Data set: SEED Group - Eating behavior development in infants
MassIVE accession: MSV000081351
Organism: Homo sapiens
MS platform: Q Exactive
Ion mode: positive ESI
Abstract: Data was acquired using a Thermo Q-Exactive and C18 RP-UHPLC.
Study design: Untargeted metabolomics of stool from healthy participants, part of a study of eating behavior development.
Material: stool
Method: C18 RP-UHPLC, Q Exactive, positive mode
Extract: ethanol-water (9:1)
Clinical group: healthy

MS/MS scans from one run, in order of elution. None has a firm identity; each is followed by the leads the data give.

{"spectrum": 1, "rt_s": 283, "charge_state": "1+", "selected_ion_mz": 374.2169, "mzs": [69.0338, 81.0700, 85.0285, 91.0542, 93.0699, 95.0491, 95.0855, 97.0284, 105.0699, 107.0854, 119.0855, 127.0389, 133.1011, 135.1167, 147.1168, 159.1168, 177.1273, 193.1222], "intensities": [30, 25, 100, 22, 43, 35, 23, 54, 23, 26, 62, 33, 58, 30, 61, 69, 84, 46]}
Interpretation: Best ion formula, uncertain: C18H32NO7+. (p = 0.84).
Peak formulas, by exact mass: 69.0338 C4H5O+ | 81.0700 C6H9+ | 85.0285 C4H5O2+ | 91.0542 C7H7+ | 93.0699 C7H9+ | 95.0491 C6H7O+ | 95.0855 C7H11+ | 97.0284 C5H5O2+ | 105.0699 C8H9+ | 107.0854 C8H11+ | 119.0855 C9H11+ | 127.0389 C6H7O3+ | 135.1167 C10H15+ | 147.1168 C11H15+ | 159.1168 C12H15+ | 177.1273 C12H17O+ | 193.1222 C12H17O2+

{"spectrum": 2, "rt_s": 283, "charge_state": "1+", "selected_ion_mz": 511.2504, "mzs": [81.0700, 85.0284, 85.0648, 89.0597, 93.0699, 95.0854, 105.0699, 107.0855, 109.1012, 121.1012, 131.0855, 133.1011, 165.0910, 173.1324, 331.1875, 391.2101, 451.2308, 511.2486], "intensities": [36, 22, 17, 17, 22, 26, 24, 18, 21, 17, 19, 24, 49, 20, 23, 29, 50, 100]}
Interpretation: Likely formula C24H40O10 ([M+Na]+, ion C24H40NaO10+). (p = 0.88).
Peak formulas, by exact mass: 81.0700 C6H9+ | 85.0284 C4H5O2+ | 85.0648 C5H9O+ | 89.0597 C4H9O2+ | 93.0699 C7H9+ | 95.0854 C7H11+ | 105.0699 C8H9+ | 107.0855 C8H11+ | 109.1012 C8H13+ | 121.1012 C9H13+ | 131.0855 C10H11+ | 165.0910 C10H13O2+ | 173.1324 C13H17+ | 331.1875 C18H28NaO4+ | 451.2308 C22H36NaO8+ | 511.2486 precursor

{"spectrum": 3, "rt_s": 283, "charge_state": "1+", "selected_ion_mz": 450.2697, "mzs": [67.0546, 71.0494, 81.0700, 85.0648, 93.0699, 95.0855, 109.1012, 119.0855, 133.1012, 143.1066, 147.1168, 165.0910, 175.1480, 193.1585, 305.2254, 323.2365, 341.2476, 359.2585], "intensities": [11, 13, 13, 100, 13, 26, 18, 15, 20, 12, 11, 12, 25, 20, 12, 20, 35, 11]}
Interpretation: Likely formula C21H36O9 ([M+NH4]+, ion C21H40NO9+). (p = 0.90).
Peak formulas, by exact mass: 67.0546 C5H7+ | 71.0494 C4H7O+ | 81.0700 C6H9+ | 85.0648 C5H9O+ | 93.0699 C7H9+ | 95.0855 C7H11+ | 109.1012 C8H13+ | 119.0855 C9H11+ | 143.1066 C8H15O2+ | 147.1168 C11H15+ | 165.0910 C10H13O2+ | 175.1480 C13H19+ | 193.1585 C13H21O+

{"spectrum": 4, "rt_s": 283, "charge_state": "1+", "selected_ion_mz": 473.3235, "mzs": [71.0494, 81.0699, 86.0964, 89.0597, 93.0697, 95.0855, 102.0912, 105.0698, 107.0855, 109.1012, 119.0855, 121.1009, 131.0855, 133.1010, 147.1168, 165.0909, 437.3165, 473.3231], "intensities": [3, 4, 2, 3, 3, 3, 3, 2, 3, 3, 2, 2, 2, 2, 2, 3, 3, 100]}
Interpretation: Low-mass fragments fit 147.1168 C11H15+, 131.0855 C10H11+, 121.1009 C9H13+, 119.0855 C9H11+, 109.1012 C8H13+, 107.0855 C8H11+, 105.0698 C8H9+, 102.0912 C5H12NO+, 95.0855 C7H11+, 93.0697 C7H9+, 89.0597 C4H9O2+, 86.0964 C5H12N+, 81.0699 C6H9+, 71.0494 C4H7O+. Possible markers: 89.0597 (polyethylene glycol unit), 86.0964 (leucine or isoleucine immonium).

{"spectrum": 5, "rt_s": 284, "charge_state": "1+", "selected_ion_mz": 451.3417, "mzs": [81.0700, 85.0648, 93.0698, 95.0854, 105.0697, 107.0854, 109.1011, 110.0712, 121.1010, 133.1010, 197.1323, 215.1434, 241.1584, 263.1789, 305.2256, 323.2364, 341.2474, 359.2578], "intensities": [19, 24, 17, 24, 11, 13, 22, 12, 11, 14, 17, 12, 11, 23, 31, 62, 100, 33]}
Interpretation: Composition C27H47O5+; not identified further. A better scan would help confirm this. Some main peaks are unassigned, so the spectrum may be mixed.

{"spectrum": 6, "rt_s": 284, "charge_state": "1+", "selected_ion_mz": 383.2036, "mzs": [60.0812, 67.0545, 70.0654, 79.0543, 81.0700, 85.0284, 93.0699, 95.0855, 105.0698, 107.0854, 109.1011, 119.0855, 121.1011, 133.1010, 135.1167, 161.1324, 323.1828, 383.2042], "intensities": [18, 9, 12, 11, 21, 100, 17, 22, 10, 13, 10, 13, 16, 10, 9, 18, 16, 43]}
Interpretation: Losses from the precursor: C2H4O2 to 323.1828. Low-mass fragments fit 161.1324 C12H17+, 135.1167 C10H15+, 121.1011 C9H13+, 119.0855 C9H11+, 109.1011 C8H13+, 107.0854 C8H11+, 105.0698 C8H9+, 95.0855 C7H11+, 93.0699 C7H9+, 85.0284 C4H5O2+, 81.0700 C6H9+, 79.0543 C6H7+, 70.0654 C4H8N+, 67.0545 C5H7+, 60.0812 C3H10N+. Possible markers: 85.0284 (the acylcarnitine marker).

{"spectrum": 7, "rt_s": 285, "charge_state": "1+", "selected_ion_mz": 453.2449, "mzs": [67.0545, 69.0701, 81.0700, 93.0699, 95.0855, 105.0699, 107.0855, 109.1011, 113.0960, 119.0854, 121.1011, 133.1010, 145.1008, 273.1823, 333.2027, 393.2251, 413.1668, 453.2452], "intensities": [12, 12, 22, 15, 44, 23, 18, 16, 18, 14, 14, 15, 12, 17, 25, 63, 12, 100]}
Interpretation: Losses from the precursor: C2H4O2 to 393.2251, C6H12O6 to 273.1823. Low-mass fragments fit 145.1008 C11H13+, 121.1011 C9H13+, 119.0854 C9H11+, 113.0960 C7H13O+, 109.1011 C8H13+, 107.0855 C8H11+, 105.0699 C8H9+, 95.0855 C7H11+, 93.0699 C7H9+, 81.0700 C6H9+, 69.0701 C5H9+, 67.0545 C5H7+.

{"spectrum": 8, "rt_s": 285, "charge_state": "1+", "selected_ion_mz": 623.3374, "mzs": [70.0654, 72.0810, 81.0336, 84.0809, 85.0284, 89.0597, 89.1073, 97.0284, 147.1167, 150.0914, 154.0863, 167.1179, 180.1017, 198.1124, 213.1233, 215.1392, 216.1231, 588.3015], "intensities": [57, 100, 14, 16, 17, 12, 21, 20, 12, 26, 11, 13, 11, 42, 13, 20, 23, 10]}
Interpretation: Formula candidates: C28H51N2O13+ 0.26. Low-mass fragments fit 167.1179 C9H15N2O+, 154.0863 C8H12NO2+, 150.0914 C9H12NO+, 147.1167 C11H15+, 97.0284 C5H5O2+, 89.1073 C4H13N2+, 89.0597 C4H9O2+, 85.0284 C4H5O2+, 84.0809 C5H10N+, 81.0336 C5H5O+, 72.0810 C4H10N+, 70.0654 C4H8N+. Possible markers: 84.0809 (lysine or pipecolate immonium), 70.0654 (proline immonium).

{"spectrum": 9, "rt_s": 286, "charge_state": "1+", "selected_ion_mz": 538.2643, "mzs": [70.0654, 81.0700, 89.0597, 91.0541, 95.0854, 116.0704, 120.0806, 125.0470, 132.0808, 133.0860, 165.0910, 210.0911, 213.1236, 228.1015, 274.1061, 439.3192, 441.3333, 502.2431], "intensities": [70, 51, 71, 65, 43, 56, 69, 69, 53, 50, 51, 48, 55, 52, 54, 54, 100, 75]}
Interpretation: Losses from the precursor: 2 H2O to 502.2431. Low-mass fragments fit 132.0808 C9H10N+, 120.0806 C8H10N+, 116.0704 C5H10NO2+, 95.0854 C7H11+, 91.0541 C7H7+, 89.0597 C4H9O2+, 81.0700 C6H9+, 70.0654 C4H8N+. Possible markers: 120.0806 (phenylalanine immonium), 91.0541 (benzyl or tropylium), 89.0597 (polyethylene glycol unit).

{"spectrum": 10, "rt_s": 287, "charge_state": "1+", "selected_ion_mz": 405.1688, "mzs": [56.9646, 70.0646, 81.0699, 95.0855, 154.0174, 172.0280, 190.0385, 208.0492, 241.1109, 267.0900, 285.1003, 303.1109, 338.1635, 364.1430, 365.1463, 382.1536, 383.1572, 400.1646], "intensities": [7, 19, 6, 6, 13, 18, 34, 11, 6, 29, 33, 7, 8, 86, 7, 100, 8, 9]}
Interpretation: Low-mass fragments fit 95.0855 C7H11+, 81.0699 C6H9+, 70.0646 C4H8N+. Possible markers: 70.0646 (proline immonium).

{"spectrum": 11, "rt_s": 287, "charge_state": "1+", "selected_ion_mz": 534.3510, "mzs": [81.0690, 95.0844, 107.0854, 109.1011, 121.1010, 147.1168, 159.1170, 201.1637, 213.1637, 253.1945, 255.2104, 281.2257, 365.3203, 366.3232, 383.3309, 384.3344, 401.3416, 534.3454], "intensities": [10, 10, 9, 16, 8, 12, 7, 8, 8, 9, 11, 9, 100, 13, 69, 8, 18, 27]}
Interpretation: Low-mass fragments fit 159.1170 C12H15+, 147.1168 C11H15+, 121.1010 C9H13+, 109.1011 C8H13+, 107.0854 C8H11+.

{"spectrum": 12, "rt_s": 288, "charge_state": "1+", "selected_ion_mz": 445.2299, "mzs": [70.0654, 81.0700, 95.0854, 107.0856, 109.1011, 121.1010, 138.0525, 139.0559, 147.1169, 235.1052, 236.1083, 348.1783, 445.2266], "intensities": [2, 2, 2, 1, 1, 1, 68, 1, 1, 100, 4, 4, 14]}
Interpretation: Best ion formula, uncertain: C22H34N2NaO6+. (p = 0.61).
Peak formulas, by exact mass: 138.0525 C5H9NNaO2+ | 235.1052 C10H16N2NaO3+ | 445.2266 precursor

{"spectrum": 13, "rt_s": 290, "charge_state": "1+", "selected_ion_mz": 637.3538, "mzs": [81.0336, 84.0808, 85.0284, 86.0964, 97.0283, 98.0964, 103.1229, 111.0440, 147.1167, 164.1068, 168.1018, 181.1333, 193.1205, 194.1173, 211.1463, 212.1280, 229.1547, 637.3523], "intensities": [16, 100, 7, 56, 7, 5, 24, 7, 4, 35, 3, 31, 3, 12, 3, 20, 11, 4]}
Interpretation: Formula candidates: C29H53N2O13+ 0.54. Assuming C29H53N2O13+: fragment formulas: 229.1547 C11H21N2O3+, 212.1280 C11H18NO3+, 194.1173 C11H16NO2+, 181.1333 C10H17N2O+, 164.1068 C10H14NO+, 147.1167 C11H15+, 111.0440 C6H7O2+, 103.1229 C5H15N2+, 98.0964 C6H12N+, 97.0283 C5H5O2+, 86.0964 C5H12N+, 85.0284 C4H5O2+, 84.0808 C5H10N+, 81.0336 C5H5O+.

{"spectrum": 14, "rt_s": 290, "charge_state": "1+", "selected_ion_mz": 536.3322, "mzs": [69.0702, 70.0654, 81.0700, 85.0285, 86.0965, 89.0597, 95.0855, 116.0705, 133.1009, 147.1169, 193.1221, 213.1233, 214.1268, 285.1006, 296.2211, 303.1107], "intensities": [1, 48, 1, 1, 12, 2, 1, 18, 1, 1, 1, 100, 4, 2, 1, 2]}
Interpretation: Best ion formula, uncertain: C28H46N3O7+. (p = 0.68).
Peak formulas, by exact mass: 70.0654 C4H8N+ | 86.0965 C5H12N+ | 116.0705 C5H10NO2+ | 213.1233 C10H17N2O3+

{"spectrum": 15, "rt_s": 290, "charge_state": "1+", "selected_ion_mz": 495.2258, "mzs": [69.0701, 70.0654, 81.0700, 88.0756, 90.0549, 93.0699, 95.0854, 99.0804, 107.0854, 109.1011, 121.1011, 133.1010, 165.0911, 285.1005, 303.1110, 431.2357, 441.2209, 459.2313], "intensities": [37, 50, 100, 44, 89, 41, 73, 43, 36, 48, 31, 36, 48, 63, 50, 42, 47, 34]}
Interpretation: Low-mass fragments fit 165.0911 C10H13O2+, 121.1011 C9H13+, 109.1011 C8H13+, 107.0854 C8H11+, 99.0804 C6H11O+, 95.0854 C7H11+, 93.0699 C7H9+, 90.0549 C3H8NO2+, 88.0756 C4H10NO+, 81.0700 C6H9+, 70.0654 C4H8N+, 69.0701 C5H9+. Possible markers: 70.0654 (proline immonium).

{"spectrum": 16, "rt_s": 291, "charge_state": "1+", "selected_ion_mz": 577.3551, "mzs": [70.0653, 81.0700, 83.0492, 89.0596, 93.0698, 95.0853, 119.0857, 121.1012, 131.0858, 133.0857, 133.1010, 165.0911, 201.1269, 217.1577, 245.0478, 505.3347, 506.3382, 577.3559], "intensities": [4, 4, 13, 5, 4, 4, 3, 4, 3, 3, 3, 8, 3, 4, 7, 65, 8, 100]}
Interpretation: Best ion formula, uncertain: C28H50N4NaO7+. The call may need more than this one scan. (p = 0.60).
Peak formulas, by exact mass: 70.0653 C4H8N+ | 81.0700 C6H9+ | 83.0492 C5H7O+ | 93.0698 C7H9+ | 95.0853 C7H11+ | 119.0857 C9H11+ | 121.1012 C9H13+ | 131.0858 C10H11+ | 165.0911 C10H13O2+ | 201.1269 C14H17O+ | 217.1577 C15H21O+ | 505.3347 C25H46N4NaO5+ | 577.3559 precursor

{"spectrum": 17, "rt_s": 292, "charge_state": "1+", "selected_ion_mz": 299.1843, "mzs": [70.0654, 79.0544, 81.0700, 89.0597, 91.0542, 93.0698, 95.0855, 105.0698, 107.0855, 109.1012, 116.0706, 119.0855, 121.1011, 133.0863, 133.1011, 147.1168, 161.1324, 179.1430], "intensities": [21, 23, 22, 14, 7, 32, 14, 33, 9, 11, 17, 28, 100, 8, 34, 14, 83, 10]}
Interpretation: Low-mass fragments fit 161.1324 C12H17+, 147.1168 C11H15+, 121.1011 C9H13+, 119.0855 C9H11+, 109.1012 C8H13+, 107.0855 C8H11+, 105.0698 C8H9+, 95.0855 C7H11+, 93.0698 C7H9+, 91.0542 C7H7+, 89.0597 C4H9O2+, 81.0700 C6H9+, 79.0544 C6H7+, 70.0654 C4H8N+. Possible markers: 70.0654 (proline immonium).

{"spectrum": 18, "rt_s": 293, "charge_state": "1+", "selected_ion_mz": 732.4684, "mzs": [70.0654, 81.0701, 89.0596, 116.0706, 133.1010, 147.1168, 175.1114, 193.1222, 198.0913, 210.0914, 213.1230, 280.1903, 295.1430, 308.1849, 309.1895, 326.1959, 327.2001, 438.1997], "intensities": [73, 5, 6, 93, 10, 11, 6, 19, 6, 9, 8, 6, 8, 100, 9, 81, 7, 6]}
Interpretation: Best ion formula, uncertain: C41H66NO10+. (p = 0.69).
Peak formulas, by exact mass: 81.0701 C6H9+ | 147.1168 C11H15+ | 175.1114 C12H15O+ | 193.1222 C12H17O2+ | 198.0913 C13H12NO+ | 210.0914 C14H12NO+ | 280.1903 C16H26NO3+ | 308.1849 C17H26NO4+ | 326.1959 C17H28NO5+

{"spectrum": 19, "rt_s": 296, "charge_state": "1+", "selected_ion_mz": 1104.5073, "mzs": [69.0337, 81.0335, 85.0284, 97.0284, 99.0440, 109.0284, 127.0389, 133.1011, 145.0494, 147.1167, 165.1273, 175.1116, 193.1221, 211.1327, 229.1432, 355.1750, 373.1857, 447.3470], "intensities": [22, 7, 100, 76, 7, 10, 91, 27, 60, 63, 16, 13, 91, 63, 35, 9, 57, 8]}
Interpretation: Low-mass fragments fit 165.1273 C11H17O+, 147.1167 C11H15+, 145.0494 C6H9O4+, 127.0389 C6H7O3+, 109.0284 C6H5O2+, 99.0440 C5H7O2+, 97.0284 C5H5O2+, 85.0284 C4H5O2+, 81.0335 C5H5O+, 69.0337 C4H5O+.

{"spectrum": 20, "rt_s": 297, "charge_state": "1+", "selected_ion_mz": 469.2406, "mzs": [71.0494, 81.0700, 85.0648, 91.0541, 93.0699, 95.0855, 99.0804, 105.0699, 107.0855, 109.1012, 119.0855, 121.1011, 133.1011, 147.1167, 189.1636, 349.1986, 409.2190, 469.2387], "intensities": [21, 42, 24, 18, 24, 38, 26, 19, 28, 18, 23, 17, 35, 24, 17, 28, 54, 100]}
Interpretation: Losses from the precursor: C2H4O2 to 409.2190. Low-mass fragments fit 147.1167 C11H15+, 121.1011 C9H13+, 119.0855 C9H11+, 109.1012 C8H13+, 107.0855 C8H11+, 105.0699 C8H9+, 99.0804 C6H11O+, 95.0855 C7H11+, 93.0699 C7H9+, 91.0541 C7H7+, 85.0648 C5H9O+, 81.0700 C6H9+, 71.0494 C4H7O+. Possible markers: 91.0541 (benzyl or tropylium).

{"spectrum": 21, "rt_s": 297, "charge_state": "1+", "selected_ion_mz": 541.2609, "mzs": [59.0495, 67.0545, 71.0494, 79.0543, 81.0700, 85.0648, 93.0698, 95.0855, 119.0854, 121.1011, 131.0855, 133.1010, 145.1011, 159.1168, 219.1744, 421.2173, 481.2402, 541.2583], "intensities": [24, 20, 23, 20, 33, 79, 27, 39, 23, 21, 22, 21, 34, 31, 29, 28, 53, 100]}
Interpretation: Formula candidates: C22H41N2O13+ 0.14. Losses from the precursor: C2H4O2 to 481.2402. Low-mass fragments fit 159.1168 C12H15+, 145.1011 C11H13+, 131.0855 C10H11+, 121.1011 C9H13+, 119.0854 C9H11+, 95.0855 C7H11+, 93.0698 C7H9+, 85.0648 C5H9O+, 81.0700 C6H9+, 79.0543 C6H7+, 71.0494 C4H7O+, 67.0545 C5H7+, 59.0495 C3H7O+.

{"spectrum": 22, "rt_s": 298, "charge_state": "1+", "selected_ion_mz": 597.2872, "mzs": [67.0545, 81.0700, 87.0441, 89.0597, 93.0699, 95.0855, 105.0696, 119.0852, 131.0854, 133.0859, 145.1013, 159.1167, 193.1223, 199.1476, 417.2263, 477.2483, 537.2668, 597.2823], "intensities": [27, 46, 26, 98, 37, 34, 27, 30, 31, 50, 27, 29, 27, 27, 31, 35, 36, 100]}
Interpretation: Losses from the precursor: C2H4O2 to 537.2668. Low-mass fragments fit 159.1167 C12H15+, 145.1013 C11H13+, 131.0854 C10H11+, 119.0852 C9H11+, 105.0696 C8H9+, 95.0855 C7H11+, 93.0699 C7H9+, 89.0597 C4H9O2+, 87.0441 C4H7O2+, 81.0700 C6H9+, 67.0545 C5H7+. Possible markers: 89.0597 (polyethylene glycol unit).

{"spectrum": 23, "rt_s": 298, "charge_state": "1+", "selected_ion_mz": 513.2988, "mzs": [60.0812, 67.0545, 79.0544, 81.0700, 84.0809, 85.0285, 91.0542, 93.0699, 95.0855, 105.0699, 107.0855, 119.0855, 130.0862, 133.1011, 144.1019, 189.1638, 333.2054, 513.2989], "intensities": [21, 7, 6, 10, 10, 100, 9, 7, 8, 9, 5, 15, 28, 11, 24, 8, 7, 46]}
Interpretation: Formula candidates: C26H45N2O6S+ 0.60. Assuming C26H45N2O6S+: fragments: 333.2054 C20H29O4+, 189.1638 C14H21+, 144.1019 C7H14NO2+, 130.0862 C6H12NO2+, 119.0855 C9H11+, 107.0855 C8H11+, 105.0699 C8H9+, 95.0855 C7H11+, 93.0699 C7H9+, 91.0542 C7H7+, 85.0285 C4H5O2+, 84.0809 C5H10N+, 81.0700 C6H9+, 79.0544 C6H7+, 67.0545 C5H7+, 60.0812 C3H10N+.

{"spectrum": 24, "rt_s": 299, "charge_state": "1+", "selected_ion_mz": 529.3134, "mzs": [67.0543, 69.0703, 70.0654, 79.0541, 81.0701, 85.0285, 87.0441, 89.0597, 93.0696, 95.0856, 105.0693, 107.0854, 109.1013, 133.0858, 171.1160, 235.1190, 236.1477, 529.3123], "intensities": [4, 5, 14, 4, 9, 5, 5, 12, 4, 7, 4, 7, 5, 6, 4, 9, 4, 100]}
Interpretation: Low-mass fragments fit 109.1013 C8H13+, 107.0854 C8H11+, 105.0693 C8H9+, 95.0856 C7H11+, 93.0696 C7H9+, 89.0597 C4H9O2+, 87.0441 C4H7O2+, 85.0285 C4H5O2+, 81.0701 C6H9+, 79.0541 C6H7+, 70.0654 C4H8N+, 69.0703 C5H9+, 67.0543 C5H7+. Possible markers: 89.0597 (polyethylene glycol unit), 70.0654 (proline immonium).

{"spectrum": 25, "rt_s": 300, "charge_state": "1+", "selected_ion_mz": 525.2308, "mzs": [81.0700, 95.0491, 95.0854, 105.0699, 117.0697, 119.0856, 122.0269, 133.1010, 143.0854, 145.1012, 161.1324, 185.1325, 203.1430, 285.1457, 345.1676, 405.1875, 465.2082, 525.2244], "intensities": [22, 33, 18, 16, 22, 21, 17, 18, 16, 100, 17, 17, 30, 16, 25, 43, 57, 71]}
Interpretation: Formula candidates: C24H38NaO11+ 0.35. Losses from the precursor: C6H12O6 to 345.1676. Low-mass fragments fit 161.1324 C12H17+, 145.1012 C11H13+, 143.0854 C11H11+, 119.0856 C9H11+, 117.0697 C9H9+, 105.0699 C8H9+, 95.0854 C7H11+, 95.0491 C6H7O+, 81.0700 C6H9+.
